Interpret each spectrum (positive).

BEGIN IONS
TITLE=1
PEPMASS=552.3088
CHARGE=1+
57.0702 3 C4H9+
69.0700 3 C5H9+
71.0856 3 C5H11+
81.0700 3 C6H9+
83.0856 2 C6H11+
95.0856 4 C7H11+
107.0492 11 C7H7O+
107.0856 3 C8H11+
109.1012 4 C8H13+
133.1014 2
168.1018 4 C9H14NO2+
479.2762 2
534.2930 2
552.3080 100 precursor
END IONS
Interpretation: Tentative composition C34H43NNaO4+. This ion alone may not settle the call. (p = 0.76). tR 505 s.

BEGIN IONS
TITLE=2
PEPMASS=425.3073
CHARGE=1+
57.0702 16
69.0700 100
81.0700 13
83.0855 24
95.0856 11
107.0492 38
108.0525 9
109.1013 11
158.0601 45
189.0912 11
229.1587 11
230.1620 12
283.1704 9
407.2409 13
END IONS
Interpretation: Small ions: 109.1013 C8H13+, 107.0492 C7H7O+, 95.0856 C7H11+, 83.0855 C6H11+, 81.0700 C6H9+, 69.0700 C5H9+, 57.0702 C4H9+. tR 507 s.

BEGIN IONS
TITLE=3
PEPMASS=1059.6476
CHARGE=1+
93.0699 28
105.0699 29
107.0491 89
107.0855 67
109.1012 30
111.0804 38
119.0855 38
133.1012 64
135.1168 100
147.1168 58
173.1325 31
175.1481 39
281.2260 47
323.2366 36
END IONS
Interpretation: Small ions: 173.1325 C13H17+, 119.0855 C9H11+, 111.0804 C7H11O+, 109.1012 C8H13+, 107.0855 C8H11+, 107.0491 C7H7O+, 105.0699 C8H9+, 93.0699 C7H9+. tR 508 s.

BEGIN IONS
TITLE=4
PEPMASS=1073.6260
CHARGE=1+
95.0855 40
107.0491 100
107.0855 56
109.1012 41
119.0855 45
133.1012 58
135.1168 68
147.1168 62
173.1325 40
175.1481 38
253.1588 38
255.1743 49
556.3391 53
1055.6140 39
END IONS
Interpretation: Neutral losses: H2O to 1055.6140. Small ions: 173.1325 C13H17+, 119.0855 C9H11+, 109.1012 C8H13+, 107.0855 C8H11+, 107.0491 C7H7O+, 95.0855 C7H11+. tR 509 s.

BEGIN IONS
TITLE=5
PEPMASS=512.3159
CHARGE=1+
109.1012 35 C8H13+
133.1012 28
135.1168 29
147.1167 27
187.1481 31 C14H19+
200.0706 44 C12H10NO2+
201.1637 28 C15H21+
213.1638 28 C16H21+
227.1793 31 C17H23+
232.0603 100
242.0811 66 C14H12NO3+
283.2419 98 C21H31+
494.3052 40 C34H40NO2+ loss of H2O
512.3158 42 precursor
END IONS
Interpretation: Tentative composition C34H42NO3+. (p = 0.57). tR 509 s.

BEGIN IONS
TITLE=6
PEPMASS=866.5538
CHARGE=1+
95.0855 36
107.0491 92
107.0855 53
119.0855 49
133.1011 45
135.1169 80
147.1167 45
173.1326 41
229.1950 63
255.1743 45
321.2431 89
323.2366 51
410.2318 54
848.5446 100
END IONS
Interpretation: Neutral losses: H2O to 848.5446. Small ions: 173.1326 C13H17+, 119.0855 C9H11+, 107.0855 C8H11+, 107.0491 C7H7O+, 95.0855 C7H11+. tR 511 s.

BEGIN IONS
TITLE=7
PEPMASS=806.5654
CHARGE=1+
67.0544 9 C5H7+
69.0700 6 C5H9+
81.0699 11 C6H9+
86.0964 43 C5H12N+
95.0856 10 C7H11+
109.1012 5 C8H13+
146.9818 100 C2H5NaO4P+
184.0734 8
601.5190 8 C39H69O4+
623.5000 34
624.5041 8
747.4927 24 C41H73NaO8P+ loss of C3H9N
748.4949 7
806.5709 26 precursor
END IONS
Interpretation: Likely formula C44H82NO8P ([M+Na]+, ion C44H82NNaO8P+). Likely class: Glycerophospholipids. (p = 0.84). tR 513 s.

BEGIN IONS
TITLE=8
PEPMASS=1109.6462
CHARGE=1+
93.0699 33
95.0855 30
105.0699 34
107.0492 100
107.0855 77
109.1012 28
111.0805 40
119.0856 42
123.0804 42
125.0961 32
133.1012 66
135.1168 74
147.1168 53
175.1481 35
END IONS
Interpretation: Small ions: 125.0961 C8H13O+, 123.0804 C8H11O+, 119.0856 C9H11+, 111.0805 C7H11O+, 109.1012 C8H13+, 107.0855 C8H11+, 107.0492 C7H7O+, 105.0699 C8H9+, 95.0855 C7H11+, 93.0699 C7H9+. tR 513 s.

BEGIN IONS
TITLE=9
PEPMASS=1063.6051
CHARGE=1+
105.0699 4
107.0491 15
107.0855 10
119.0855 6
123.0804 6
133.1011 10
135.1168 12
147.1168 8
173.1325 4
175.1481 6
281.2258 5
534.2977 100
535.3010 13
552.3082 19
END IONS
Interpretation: Small ions: 123.0804 C8H11O+, 119.0855 C9H11+, 107.0855 C8H11+, 107.0491 C7H7O+. tR 514 s.

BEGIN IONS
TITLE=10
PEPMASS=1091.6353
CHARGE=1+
93.0699 31 C7H9+
105.0699 33 C8H9+
107.0491 100 C7H7O+
107.0855 79 C8H11+
119.0855 42 C9H11+
123.0804 33 C8H11O+
125.0961 28 C8H13O+
133.1012 70
135.1168 78
147.1168 52
173.1324 28 C13H17+
175.1481 35 C13H19+
281.2259 29 C21H29+
1091.6279 28 precursor
END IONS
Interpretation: Tentative composition C68H87N2O10+. This ion alone may not settle the call. (p = 0.52). tR 514 s.

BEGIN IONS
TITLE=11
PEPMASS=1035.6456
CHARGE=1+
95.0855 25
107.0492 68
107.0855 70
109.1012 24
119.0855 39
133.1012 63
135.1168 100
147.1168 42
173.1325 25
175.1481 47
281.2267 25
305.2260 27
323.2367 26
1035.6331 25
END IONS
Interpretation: Small ions: 173.1325 C13H17+, 119.0855 C9H11+, 109.1012 C8H13+, 107.0855 C8H11+, 107.0492 C7H7O+, 95.0855 C7H11+. tR 514 s.

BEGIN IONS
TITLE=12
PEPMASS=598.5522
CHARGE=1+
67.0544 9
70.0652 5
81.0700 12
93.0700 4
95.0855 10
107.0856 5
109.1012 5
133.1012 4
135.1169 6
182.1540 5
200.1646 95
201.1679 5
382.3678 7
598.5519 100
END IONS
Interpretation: Small ions: 109.1012 C8H13+, 95.0855 C7H11+, 81.0700 C6H9+, 70.0652 C4H8N+, 67.0544 C5H7+. Formula candidates: C35H72N3O4+ (96% of fragment height). tR 515 s.

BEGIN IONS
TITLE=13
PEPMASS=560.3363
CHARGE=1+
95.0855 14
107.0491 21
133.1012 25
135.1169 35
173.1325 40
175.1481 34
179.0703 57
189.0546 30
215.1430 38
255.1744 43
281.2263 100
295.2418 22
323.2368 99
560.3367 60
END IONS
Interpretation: Formula candidates: C35H46NO5+ (97% of fragment height). Under C35H46NO5+: main product ions: 323.2368 C23H31O+, 295.2418 C22H31+, 281.2263 C21H29+, 255.1744 C18H23O+, 215.1430 C15H19O+, 189.0546 C11H9O3+, 179.0703 C10H11O3+, 175.1481 C13H19+, 173.1325 C13H17+, 107.0491 C7H7O+, 95.0855 C7H11+. tR 515 s.

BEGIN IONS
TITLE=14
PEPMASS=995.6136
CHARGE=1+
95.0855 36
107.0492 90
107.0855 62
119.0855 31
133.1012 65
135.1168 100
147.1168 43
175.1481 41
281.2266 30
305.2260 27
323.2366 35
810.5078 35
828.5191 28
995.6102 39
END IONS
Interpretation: Small ions: 119.0855 C9H11+, 107.0855 C8H11+, 107.0492 C7H7O+, 95.0855 C7H11+. tR 515 s.

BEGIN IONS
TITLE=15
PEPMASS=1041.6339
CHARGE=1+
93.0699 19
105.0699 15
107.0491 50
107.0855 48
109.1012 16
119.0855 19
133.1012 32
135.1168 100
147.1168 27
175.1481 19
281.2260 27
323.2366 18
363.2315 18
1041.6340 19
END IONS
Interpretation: Small ions: 119.0855 C9H11+, 109.1012 C8H13+, 107.0855 C8H11+, 107.0491 C7H7O+, 105.0699 C8H9+, 93.0699 C7H9+. tR 515 s.

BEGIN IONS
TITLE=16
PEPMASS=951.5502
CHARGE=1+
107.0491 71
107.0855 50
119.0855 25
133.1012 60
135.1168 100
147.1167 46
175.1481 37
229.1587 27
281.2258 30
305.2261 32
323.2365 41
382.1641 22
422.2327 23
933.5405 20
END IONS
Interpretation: Neutral losses: H2O to 933.5405. Small ions: 119.0855 C9H11+, 107.0855 C8H11+, 107.0491 C7H7O+. tR 516 s.

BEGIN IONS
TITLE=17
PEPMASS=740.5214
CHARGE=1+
67.0543 15 C5H7+
69.0700 7 C5H9+
81.0699 20 C6H9+
83.0855 5 C6H11+
93.0699 5 C7H9+
95.0855 17 C7H11+
109.1012 8 C8H13+
123.1167 5 C9H15+
306.2789 100 C20H36NO+
307.2822 13
337.2734 32 C21H37O3+
338.2769 4
599.5029 29 C39H67O4+ loss of C2H8NO4P
600.5064 8
END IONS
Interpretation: Likely formula C41H74NO8P ([M+H]+, ion C41H75NO8P+). Likely class: Glycerophospholipids. (p = 0.99). tR 517 s.
Ranked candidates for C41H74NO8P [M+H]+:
  LNAPE 18:2/N-18:2, CCCCCC=CCC=CCCCCCCCC(=O)NCCOP(=O)(O)OCC(O)COC(=O)CCCCCCCC=CCC=CCCCCC, p=30%
  something else, p=70%

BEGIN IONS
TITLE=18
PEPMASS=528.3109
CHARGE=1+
95.0855 25 C7H11+
107.0491 23 C7H7O+
107.0855 20 C8H11+
109.1012 23 C8H13+
133.1012 39
135.1168 35
173.1325 21 C13H17+
175.1481 20 C13H19+
187.1481 17 C14H19+
253.1586 28 C18H21O+
281.2261 24 C21H29+
297.2573 22 C22H33+
323.2366 91 C23H31O+
528.3107 100 precursor
END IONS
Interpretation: Likely formula C34H41NO4 ([M+H]+, ion C34H42NO4+). (p = 0.84). tR 518 s.
Ranked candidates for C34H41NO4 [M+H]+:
  CC1=CC2(C)C(=C(C)C3C4CC(C)CC(C)C4C4Oc5ccc(cc5)CC5(O)C=C(C(=O)C2C43)C(O)=N5)C1C, p=16%
  Phomapyrrolidone B, CC1=CC2(C)C(=C(C)C3C4CC(C)CC(C)C4C4Oc5ccc(cc5)CC5C(O)=NC(=O)C5C(=O)C2C43)C1C, p=8%
  C=CC(C)=CC1(C)C=C(C)C2C3CC(C)CC(C)C3C3Oc4ccc(cc4)CC4(O)C=C(C(=O)N4)C(=O)C1C32, p=4%
  C=CC(C)=CC1(C)C=C(C)C2C3CC(C)CC(C)C3C3Oc4ccc(cc4)CC4C(=O)NC(=O)C4C(=O)C1C32, p=3%
  something else, p=69%

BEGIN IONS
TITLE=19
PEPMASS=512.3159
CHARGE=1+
107.0491 30 C7H7O+
109.1012 33 C8H13+
135.1169 51
157.1012 27 C12H13+
173.1325 28 C13H17+
187.1481 33 C14H19+
200.0706 50 C12H10NO2+
227.1794 27 C17H23+
232.0605 89
242.0811 81 C14H12NO3+
281.2263 26 C21H29+
283.2420 100 C21H31+
494.3053 46 C34H40NO2+ loss of H2O
512.3152 45 precursor
END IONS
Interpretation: Tentative composition C34H42NO3+. (p = 0.57). tR 520 s.

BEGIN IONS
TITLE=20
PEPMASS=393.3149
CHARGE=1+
57.0702 10 C4H9+
69.0700 54 C5H9+
83.0855 16 C6H11+
95.0855 7 C7H11+
109.1012 7 C8H13+
157.1011 7 C12H13+
173.0961 26 C12H13O+
249.1637 12 C19H21+ loss of C9H20O
251.1792 8 C19H23+ loss of C9H18O
267.1742 11 C19H23O+ loss of C9H18
268.1819 39 C19H24O+•
269.1877 10
375.3041 24 C28H39+ loss of H2O
393.3147 100 precursor
END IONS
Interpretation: Composition C28H41O+; not identified further. This scan alone may not settle the call. (p = 0.91). tR 522 s.

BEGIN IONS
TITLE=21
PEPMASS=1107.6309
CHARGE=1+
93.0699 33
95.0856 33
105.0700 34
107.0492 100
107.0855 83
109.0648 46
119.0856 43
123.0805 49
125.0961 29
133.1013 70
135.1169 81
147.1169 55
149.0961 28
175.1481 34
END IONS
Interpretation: Small ions: 149.0961 C10H13O+, 125.0961 C8H13O+, 123.0805 C8H11O+, 119.0856 C9H11+, 109.0648 C7H9O+, 107.0855 C8H11+, 107.0492 C7H7O+, 105.0700 C8H9+, 95.0856 C7H11+, 93.0699 C7H9+. tR 525 s.

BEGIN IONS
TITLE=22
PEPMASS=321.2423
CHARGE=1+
69.0700 4 C5H9+
81.0699 6 C6H9+
95.0855 8 C7H11+
107.0856 3 C8H11+
109.1012 4 C8H13+
121.1012 6
123.0804 12 C8H11O+ loss of C12H22O2
163.1116 5 C11H15O+ loss of C9H18O2
179.1431 52 C12H19O+ loss of C8H14O2
180.1463 4
265.1798 14 C16H25O3+ loss of C4H8
303.1598 4
303.2328 5 C20H31O2+ loss of H2O
321.2422 100 precursor
END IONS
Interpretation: Tentatively the lipid FA 20:4;O (C20H32O3, [M+H]+). (p = 0.52). tR 525 s.

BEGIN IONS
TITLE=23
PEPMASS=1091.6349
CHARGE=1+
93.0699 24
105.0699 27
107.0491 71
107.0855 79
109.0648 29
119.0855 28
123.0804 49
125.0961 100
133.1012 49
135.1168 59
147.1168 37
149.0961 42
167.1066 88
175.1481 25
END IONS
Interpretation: Small ions: 149.0961 C10H13O+, 125.0961 C8H13O+, 123.0804 C8H11O+, 119.0855 C9H11+, 109.0648 C7H9O+, 107.0855 C8H11+, 107.0491 C7H7O+, 105.0699 C8H9+, 93.0699 C7H9+. tR 525 s.

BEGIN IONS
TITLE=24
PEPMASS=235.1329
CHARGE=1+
119.0855 8 C9H11+ loss of C5H8O3
139.0390 8 C7H7O3+ loss of C7H12
147.1168 10
157.1012 15 C12H13+ loss of C2H6O3
159.1168 16 C12H15+ loss of C2H4O3
161.0960 9 C11H13O+ loss of C3H6O2
175.1118 19 C12H15O+ loss of C2H4O2
185.0961 12 C13H13O+ loss of CH6O2
189.1274 14 C13H17O+ loss of CH2O2
191.0702 9 C11H11O3+ loss of C3H8
193.1223 9 C12H17O2+ loss of C2H2O
203.1066 12 C13H15O2+ loss of CH4O
217.0858 20
235.1325 100 precursor
END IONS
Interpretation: Likely formula C14H18O3 ([M+H]+, ion C14H19O3+). (p = 0.89). tR 525 s.
Ranked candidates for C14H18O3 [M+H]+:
  Phomenin B, CC=C(C)C=C(C)c1cc(OC)c(C)c(=O)o1, p=28%
  CC=C(C)C=C(C)c1oc(=O)cc(OC)c1C, p=14%
  CCC=C(C)C=Cc1cc(OC)c(C)c(=O)o1, p=4%
  something else, p=54%

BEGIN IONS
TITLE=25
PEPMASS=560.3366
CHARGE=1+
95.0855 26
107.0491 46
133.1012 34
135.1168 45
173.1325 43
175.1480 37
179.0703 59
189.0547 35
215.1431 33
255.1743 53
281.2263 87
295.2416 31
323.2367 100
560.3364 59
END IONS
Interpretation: Formula candidates: C35H46NO5+ (100% of fragment height); C28H51NO8P+ (100% of fragment height). Under C35H46NO5+: main product ions: 323.2367 C23H31O+, 295.2416 C22H31+, 281.2263 C21H29+, 255.1743 C18H23O+, 215.1431 C15H19O+, 189.0547 C11H9O3+, 179.0703 C10H11O3+, 175.1480 C13H19+, 173.1325 C13H17+, 107.0491 C7H7O+, 95.0855 C7H11+. tR 526 s.

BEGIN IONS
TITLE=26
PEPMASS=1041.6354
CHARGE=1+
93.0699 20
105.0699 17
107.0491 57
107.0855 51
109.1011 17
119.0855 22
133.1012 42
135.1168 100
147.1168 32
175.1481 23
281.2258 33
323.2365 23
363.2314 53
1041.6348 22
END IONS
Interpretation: Small ions: 119.0855 C9H11+, 109.1011 C8H13+, 107.0855 C8H11+, 107.0491 C7H7O+, 105.0699 C8H9+, 93.0699 C7H9+. tR 526 s.

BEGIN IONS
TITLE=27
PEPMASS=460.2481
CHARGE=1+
107.0492 19 C7H7O+
119.0855 17 C9H11+
147.1168 14
157.1012 12 C12H13+
171.1168 14 C13H15+
173.1325 12 C13H17+
204.0654 11 C11H10NO3+
213.1638 11 C16H21+
227.1794 23 C17H23+
228.1866 13 C17H24+•
229.1948 18 C17H25+
255.1744 100 C18H23O+
256.1782 14
460.2467 41 precursor
END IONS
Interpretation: Likely formula C29H33NO4 ([M+H]+, ion C29H34NO4+). (p = 0.78). tR 529 s.
Ranked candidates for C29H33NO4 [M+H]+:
  Hirsutellone D, CC=CC1C=CC2C3CC(C)CCC3C3Oc4ccc(cc4)CC4C(=O)NC(=O)C4C(=O)C1C23, p=4%
  Xenoacremone G, C=CC1C=CC2C3CC(C)CC(C)C3C3Oc4ccc(cc4)CC4(O)C=C(C(=O)N4)C(=O)C1C23, p=4%
  C=CC1C=C(C)C2C3CC(C)CCC3C3Oc4ccc(cc4)CC4(O)C=C(C(=O)N4)C(=O)C1C32, p=3%
  something else, p=89%

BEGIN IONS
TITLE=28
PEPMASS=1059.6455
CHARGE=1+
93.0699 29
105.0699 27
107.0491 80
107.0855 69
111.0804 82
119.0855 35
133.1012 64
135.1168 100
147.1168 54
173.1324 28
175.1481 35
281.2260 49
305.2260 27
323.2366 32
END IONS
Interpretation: Small ions: 173.1324 C13H17+, 119.0855 C9H11+, 111.0804 C7H11O+, 107.0855 C8H11+, 107.0491 C7H7O+, 105.0699 C8H9+, 93.0699 C7H9+. tR 529 s.

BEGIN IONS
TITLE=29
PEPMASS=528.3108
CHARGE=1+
95.0855 40 C7H11+
107.0491 70 C7H7O+
107.0855 29 C8H11+
109.1012 35 C8H13+
119.0855 32 C9H11+
133.1012 60
135.1168 40
147.1168 26
173.1324 26 C13H17+
253.1586 71 C18H21O+
255.1743 23 C18H23O+
281.2263 25 C21H29+
323.2367 100 C23H31O+
528.3112 75 precursor
END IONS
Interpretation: Likely formula C34H41NO4 ([M+H]+, ion C34H42NO4+). (p = 0.85). tR 529 s.
Ranked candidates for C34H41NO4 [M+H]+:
  CC1=CC2(C)C(=C(C)C3C4CC(C)CC(C)C4C4Oc5ccc(cc5)CC5(O)C=C(C(=O)C2C43)C(O)=N5)C1C, p=16%
  Phomapyrrolidone B, CC1=CC2(C)C(=C(C)C3C4CC(C)CC(C)C4C4Oc5ccc(cc5)CC5C(O)=NC(=O)C5C(=O)C2C43)C1C, p=8%
  C=CC(C)=CC1(C)C=C(C)C2C3CC(C)CC(C)C3C3Oc4ccc(cc4)CC4(O)C=C(C(=O)N4)C(=O)C1C32, p=4%
  C=CC(C)=CC1(C)C=C(C)C2C3CC(C)CC(C)C3C3Oc4ccc(cc4)CC4C(=O)NC(=O)C4C(=O)C1C32, p=3%
  something else, p=69%

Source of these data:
Source: Alternaria
Instrument: Q Exactive
Method: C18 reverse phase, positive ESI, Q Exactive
Time: 3 weeks
Material: fungal culture extract
Extract: ethyl acetate
Title: Chemical and Genetic Fungal Diversity
Keywords: LCMS, ALTERNARIA
